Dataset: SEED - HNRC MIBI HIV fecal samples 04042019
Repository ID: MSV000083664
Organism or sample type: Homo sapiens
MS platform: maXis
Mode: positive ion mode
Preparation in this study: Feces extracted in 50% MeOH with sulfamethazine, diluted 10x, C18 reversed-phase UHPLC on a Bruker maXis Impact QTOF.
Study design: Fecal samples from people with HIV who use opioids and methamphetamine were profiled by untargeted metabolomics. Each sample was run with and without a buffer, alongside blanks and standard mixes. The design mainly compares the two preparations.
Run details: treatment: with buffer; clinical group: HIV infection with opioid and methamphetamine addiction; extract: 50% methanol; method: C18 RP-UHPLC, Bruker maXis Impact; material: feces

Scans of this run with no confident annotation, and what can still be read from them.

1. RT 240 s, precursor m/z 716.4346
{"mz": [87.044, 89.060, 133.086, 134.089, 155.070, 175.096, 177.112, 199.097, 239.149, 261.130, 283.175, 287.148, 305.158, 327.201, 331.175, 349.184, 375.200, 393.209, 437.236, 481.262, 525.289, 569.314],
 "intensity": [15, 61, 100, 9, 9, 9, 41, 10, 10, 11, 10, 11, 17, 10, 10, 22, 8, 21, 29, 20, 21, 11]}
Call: Low-mass fragments fit 89.060 C4H9O2+, 87.044 C4H7O2+. Commonly read as 89.060 (polyethylene glycol unit), though other structures fit. Candidate ion formulas, none certain: C33H67NO13P+ (100% of fragment height). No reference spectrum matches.

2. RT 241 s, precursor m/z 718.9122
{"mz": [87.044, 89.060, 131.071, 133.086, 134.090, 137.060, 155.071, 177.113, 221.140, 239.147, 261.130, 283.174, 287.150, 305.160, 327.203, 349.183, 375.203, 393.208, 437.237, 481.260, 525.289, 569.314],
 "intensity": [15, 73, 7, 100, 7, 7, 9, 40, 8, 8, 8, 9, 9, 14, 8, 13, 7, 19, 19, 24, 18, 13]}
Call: Low-mass fragments fit 89.060 C4H9O2+, 87.044 C4H7O2+. Commonly read as 89.060 (polyethylene glycol unit), though other structures fit. No confident formula. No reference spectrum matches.

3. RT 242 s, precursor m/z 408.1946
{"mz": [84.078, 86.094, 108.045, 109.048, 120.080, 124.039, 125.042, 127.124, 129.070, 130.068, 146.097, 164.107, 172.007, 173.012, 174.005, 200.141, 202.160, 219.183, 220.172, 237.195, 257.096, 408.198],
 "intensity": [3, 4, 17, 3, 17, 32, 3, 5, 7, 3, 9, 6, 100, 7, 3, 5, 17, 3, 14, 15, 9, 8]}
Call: Assigned ions: 202.160 C14H20N+, 172.007 C6H6NO3S+, 124.039 C6H6NO2+, 120.080 C8H10N+. [M+H]+ of C20H29N3O4S; a weak lead is CC(C)CN(CC(O)C(N)Cc1ccccc1)S(=O)(=O)c1ccc(N)c(O)c1 or something close to it. Class: Benzene and substituted derivatives. (p = 0.51).
Possible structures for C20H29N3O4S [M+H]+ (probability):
CC(C)CN(CC(O)C(N)Cc1ccccc1)S(=O)(=O)c1ccc(N)c(O)c1 (36%)
CC(C)CN(CC(O)C(N)Cc1ccccc1)S(=O)(=O)c1ccc(O)c(N)c1 (11%)
CC(C)CN(CC(O)C(N)Cc1ccccc1)S(=O)(=O)c1ccc(NO)cc1 (4%)
other (49%)

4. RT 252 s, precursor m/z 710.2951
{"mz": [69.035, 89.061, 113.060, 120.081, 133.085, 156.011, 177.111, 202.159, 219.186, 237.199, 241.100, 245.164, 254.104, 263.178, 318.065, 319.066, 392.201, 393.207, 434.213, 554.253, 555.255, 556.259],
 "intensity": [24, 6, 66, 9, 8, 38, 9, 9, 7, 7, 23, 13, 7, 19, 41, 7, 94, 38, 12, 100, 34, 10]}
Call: Low-mass fragments fit 120.081 C8H10N+, 89.061 C4H9O2+. No confident formula. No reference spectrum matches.

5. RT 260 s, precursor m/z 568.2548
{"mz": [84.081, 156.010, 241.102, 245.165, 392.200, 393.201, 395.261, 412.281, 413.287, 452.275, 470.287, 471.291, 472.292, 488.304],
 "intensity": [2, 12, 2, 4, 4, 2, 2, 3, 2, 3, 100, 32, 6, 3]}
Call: [M+Na]+ of C26H43NO9S; a weak lead is CC(CCC(=O)NCC(=O)O)C1CCC2C3C(O)CC4CC(OS(=O)(=O)O)CCC4(C)C3CC(O)C12C or something close to it. Class: Steroids and steroid derivatives. (p = 0.51).
Possible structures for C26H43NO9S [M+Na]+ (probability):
CC(CCC(=O)NCC(=O)O)C1CCC2C3C(O)CC4CC(OS(=O)(=O)O)CCC4(C)C3CC(O)C12C (25%)
other (75%)

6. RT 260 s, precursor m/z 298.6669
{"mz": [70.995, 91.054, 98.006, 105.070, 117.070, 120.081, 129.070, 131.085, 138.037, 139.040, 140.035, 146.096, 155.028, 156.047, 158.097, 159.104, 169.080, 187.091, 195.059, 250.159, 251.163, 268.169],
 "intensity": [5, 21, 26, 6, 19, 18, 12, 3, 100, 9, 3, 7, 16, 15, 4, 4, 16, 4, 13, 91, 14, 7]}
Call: Low-mass fragments fit 91.054 C7H7+. Commonly read as 91.054 (benzyl or tropylium), though other structures fit. No confident formula. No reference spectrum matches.

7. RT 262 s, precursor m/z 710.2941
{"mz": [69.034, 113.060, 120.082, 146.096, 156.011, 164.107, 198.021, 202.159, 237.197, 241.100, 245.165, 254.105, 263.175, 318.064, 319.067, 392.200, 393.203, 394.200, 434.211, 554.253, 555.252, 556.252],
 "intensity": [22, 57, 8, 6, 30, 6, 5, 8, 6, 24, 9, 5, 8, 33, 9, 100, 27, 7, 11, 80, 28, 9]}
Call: Low-mass fragments fit 146.096 C10H12N+, 120.082 C8H10N+, 69.034 C4H5O+. No confident formula. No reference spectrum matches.

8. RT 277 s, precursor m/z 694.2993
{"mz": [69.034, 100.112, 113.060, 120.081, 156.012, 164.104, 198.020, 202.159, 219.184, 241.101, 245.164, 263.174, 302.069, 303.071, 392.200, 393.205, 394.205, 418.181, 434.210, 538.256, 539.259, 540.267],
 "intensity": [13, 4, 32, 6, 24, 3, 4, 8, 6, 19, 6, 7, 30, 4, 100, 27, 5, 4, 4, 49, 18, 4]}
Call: Low-mass fragments fit 120.081 C8H10N+, 69.034 C4H5O+. No confident formula. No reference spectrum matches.

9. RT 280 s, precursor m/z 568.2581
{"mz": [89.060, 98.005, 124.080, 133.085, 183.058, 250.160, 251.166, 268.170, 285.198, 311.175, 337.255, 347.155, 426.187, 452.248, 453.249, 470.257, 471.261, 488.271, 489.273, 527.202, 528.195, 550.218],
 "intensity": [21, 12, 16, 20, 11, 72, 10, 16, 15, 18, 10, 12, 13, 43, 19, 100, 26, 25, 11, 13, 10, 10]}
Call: C29H38N5O5S+; most likely C29H37N5O5S as [M+H]+. No structure assigned. Class: Carboxylic acids and derivatives. A better scan would help confirm this. (p = 0.85).
Possible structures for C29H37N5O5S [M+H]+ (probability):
CC(C)C(NC(N)=O)C(=O)NC(Cc1ccccc1)CC(O)C(Cc1ccccc1)NC(=O)OCc1cncs1 (in silico) (19%)
other (81%)

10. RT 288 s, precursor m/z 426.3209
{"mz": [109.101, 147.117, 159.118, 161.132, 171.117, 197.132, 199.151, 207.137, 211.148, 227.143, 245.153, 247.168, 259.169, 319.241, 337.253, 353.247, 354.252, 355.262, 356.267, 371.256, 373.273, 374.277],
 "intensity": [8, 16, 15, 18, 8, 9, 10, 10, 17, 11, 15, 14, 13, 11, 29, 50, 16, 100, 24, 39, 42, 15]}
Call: [M+NH4]+ of C24H40O5; probably cholic acid, CC(CCC(=O)O)C1CCC2C3C(O)CC4CC(O)CCC4(C)C3CC(O)C12C or a near isomer. Class: Steroids and steroid derivatives. (p = 0.78).
Possible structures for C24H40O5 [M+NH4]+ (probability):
cholic acid, CC(CCC(=O)O)C1CCC2C3C(O)CC4CC(O)CCC4(C)C3CC(O)C12C (11%)
avicholic acid, CC(CCC(=O)O)C1C(O)CC2C3C(O)CC4CC(O)CCC4(C)C3CCC21C (10%)
1,3,12-Trihydroxycholan-24-oic acid, CC(CCC(=O)O)C1CCC2C3CCC4CC(O)CC(O)C4(C)C3CC(O)C12C (10%)
CC(CCC(=O)O)C1CCC2C3C(O)CC4CC(O)CCC4(C)C3C(O)CC12C (8%)
3a,4b,12a-Trihydroxy-5b-cholanoic acid, CC(CCC(=O)O)C1CCC2C3CCC4C(O)C(O)CCC4(C)C3CC(O)C12C (6%)
other (55%)

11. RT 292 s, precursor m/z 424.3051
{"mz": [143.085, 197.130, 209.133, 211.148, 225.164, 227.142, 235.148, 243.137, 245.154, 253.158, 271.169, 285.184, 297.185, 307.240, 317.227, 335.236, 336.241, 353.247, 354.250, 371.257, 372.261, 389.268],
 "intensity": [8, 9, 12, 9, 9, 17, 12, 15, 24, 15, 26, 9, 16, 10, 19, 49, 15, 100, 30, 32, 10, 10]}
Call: Mass differences fit H2O + NH3 to 389.268. Main product ions: 371.257 C24H35O3+, 353.247 C24H33O2+, 335.236 C24H31O+. Tentatively 7-Ketodeoxycholic acid, CC(CCC(=O)O)C1CCC2C3C(=O)CC4CC(O)CCC4(C)C3CC(O)C12C (C24H38O5, [M+NH4]+). Class: Steroids and steroid derivatives. (p = 0.65).
Possible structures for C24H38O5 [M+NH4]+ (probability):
7-Ketodeoxycholic acid, CC(CCC(=O)O)C1CCC2C3C(=O)CC4CC(O)CCC4(C)C3CC(O)C12C (65%)
other (35%)

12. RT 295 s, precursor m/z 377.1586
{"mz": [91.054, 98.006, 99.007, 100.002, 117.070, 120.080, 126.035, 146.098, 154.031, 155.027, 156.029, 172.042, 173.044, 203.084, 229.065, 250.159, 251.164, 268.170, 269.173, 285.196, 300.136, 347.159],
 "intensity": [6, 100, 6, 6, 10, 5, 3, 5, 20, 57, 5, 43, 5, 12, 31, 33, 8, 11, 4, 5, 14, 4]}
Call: Low-mass fragments fit 120.080 C8H10N+, 117.070 C9H9+, 100.002 C3H2NO3+, 91.054 C7H7+. No confident formula. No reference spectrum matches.

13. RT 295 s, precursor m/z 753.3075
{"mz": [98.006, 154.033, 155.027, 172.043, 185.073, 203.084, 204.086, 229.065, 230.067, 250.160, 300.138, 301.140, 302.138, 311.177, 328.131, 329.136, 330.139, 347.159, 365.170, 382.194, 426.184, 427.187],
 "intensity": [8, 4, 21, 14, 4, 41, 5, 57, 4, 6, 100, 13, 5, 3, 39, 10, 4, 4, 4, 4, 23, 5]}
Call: Tentatively CC(C)C(NC(=O)N(C)Cc1csc(C(C)(O)CO)n1)C(=O)NC(Cc1ccccc1)CC(O)C(Cc1ccccc1)NC(=O)OCc1cncs1 (C37H48N6O7S2, [M+H]+). Class: Carboxylic acids and derivatives. (p = 0.63).
Possible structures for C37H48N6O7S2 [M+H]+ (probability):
CC(C)C(NC(=O)N(C)Cc1csc(C(C)(O)CO)n1)C(=O)NC(Cc1ccccc1)CC(O)C(Cc1ccccc1)NC(=O)OCc1cncs1 (63%)
CC(C)C(NC(=O)N(C)Cc1csc(C(C)(C)OO)n1)C(=O)NC(Cc1ccccc1)CC(O)C(Cc1ccccc1)NC(=O)OCc1cncs1 (8%)
other (29%)

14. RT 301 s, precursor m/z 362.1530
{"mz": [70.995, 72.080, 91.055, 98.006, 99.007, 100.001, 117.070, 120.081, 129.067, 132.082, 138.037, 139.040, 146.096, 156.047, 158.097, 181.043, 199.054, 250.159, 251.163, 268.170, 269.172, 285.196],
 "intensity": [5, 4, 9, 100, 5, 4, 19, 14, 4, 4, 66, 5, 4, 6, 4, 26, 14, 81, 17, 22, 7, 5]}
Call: Low-mass fragments fit 120.081 C8H10N+, 117.070 C9H9+, 91.055 C7H7+. No confident formula. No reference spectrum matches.

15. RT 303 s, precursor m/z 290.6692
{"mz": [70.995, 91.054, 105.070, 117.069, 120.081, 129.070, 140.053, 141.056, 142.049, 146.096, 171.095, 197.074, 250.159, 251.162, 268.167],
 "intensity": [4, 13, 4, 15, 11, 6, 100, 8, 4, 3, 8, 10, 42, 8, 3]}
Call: No confident formula. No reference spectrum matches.

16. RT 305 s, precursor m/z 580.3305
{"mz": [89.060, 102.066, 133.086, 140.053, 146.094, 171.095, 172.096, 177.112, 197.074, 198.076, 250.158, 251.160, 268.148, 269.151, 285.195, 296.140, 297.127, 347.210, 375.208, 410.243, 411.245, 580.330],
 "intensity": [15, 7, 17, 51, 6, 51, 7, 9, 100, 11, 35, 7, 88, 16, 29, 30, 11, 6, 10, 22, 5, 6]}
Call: Assigned ions: 268.148 C13H22N3OS+, 197.074 C9H13N2OS+. [M+H]+ of C32H45N5O3S; a weak lead is CC(C)c1nc(CN(C)C(=O)NC(C(=O)NC(Cc2ccccc2)CC(O)C(N)Cc2ccccc2)C(C)C)cs1 or something close to it. Class: Carboxylic acids and derivatives. (p = 0.52).
Possible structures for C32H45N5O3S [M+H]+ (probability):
CC(C)c1nc(CN(C)C(=O)NC(C(=O)NC(Cc2ccccc2)CC(O)C(N)Cc2ccccc2)C(C)C)cs1 (48%)
other (52%)

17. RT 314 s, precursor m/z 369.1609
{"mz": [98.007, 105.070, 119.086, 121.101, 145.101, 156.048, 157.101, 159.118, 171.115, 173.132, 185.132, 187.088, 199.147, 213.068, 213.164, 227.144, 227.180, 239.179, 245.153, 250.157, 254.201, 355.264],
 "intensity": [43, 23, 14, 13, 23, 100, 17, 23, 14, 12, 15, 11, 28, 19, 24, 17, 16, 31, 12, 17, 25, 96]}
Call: Low-mass fragments fit 159.118 C12H15+, 157.101 C12H13+, 145.101 C11H13+, 121.101 C9H13+, 119.086 C9H11+, 105.070 C8H9+. No confident formula. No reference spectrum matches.

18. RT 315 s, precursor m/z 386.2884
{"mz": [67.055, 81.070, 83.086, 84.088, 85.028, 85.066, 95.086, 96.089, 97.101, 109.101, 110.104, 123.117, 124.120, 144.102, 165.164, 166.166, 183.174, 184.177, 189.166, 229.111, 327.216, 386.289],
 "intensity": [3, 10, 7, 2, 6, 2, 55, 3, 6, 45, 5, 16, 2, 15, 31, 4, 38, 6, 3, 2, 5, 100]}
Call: C21H40NO5+; most likely C21H39NO5 as [M+H]+. No structure assigned. (p = 0.85)

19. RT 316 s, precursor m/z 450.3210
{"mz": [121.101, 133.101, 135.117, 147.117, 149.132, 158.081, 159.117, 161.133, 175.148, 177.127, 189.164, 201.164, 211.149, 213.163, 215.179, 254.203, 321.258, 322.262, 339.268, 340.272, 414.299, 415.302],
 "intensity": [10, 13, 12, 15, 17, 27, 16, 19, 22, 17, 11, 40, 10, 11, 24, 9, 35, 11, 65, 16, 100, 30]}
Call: Mass differences fit 2 H2O to 414.299. Likely Glycoursodeoxycholic acid, CC(CCC(=O)NCC(=O)O)C1CCC2C3C(O)CC4CC(O)CCC4(C)C3CCC12C (C26H43NO5, [M+H]+). Class: Steroids and steroid derivatives. (p = 0.84).
Possible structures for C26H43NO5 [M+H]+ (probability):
Glycoursodeoxycholic acid, CC(CCC(=O)NCC(=O)O)C1CCC2C3C(O)CC4CC(O)CCC4(C)C3CCC12C (84%)
glycodeoxycholic acid, CC(CCC(=O)NCC(=O)O)C1CCC2C3CCC4CC(O)CCC4(C)C3CC(O)C12C (3%)
other (13%)

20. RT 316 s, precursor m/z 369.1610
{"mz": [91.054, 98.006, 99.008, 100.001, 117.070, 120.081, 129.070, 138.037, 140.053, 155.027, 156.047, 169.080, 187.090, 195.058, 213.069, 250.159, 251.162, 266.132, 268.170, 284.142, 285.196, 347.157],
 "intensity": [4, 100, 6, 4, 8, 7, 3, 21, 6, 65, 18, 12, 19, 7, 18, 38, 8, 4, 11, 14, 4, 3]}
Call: Low-mass fragments fit 120.081 C8H10N+, 117.070 C9H9+. No confident formula. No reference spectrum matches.

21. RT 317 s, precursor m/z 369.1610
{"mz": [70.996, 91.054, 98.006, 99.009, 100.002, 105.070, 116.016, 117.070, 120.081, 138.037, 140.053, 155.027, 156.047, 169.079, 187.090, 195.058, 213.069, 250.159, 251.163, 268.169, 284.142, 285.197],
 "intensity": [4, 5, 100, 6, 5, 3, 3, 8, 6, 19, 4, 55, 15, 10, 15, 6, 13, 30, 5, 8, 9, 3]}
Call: Low-mass fragments fit 120.081 C8H10N+, 117.070 C9H9+, 91.054 C7H7+. No confident formula. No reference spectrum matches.

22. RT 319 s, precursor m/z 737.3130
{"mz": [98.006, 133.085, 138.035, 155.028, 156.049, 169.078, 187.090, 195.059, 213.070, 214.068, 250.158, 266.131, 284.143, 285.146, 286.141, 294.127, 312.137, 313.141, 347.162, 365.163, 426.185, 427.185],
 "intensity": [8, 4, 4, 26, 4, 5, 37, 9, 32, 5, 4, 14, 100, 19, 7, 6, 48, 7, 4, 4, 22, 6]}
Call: Fragment formulas: 266.131 C13H20N3OS+, 187.090 C8H15N2OS+, 155.028 C6H7N2OS+. Tentatively Hydroxy Ritonavir, CC(C)C(NC(=O)N(C)Cc1csc(C(C)(C)O)n1)C(=O)NC(Cc1ccccc1)CC(O)C(Cc1ccccc1)NC(=O)OCc1cncs1 (C37H48N6O6S2, [M+H]+). Class: Carboxylic acids and derivatives. (p = 0.67).
Possible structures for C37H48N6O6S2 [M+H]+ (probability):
Hydroxy Ritonavir, CC(C)C(NC(=O)N(C)Cc1csc(C(C)(C)O)n1)C(=O)NC(Cc1ccccc1)CC(O)C(Cc1ccccc1)NC(=O)OCc1cncs1 (67%)
other (33%)
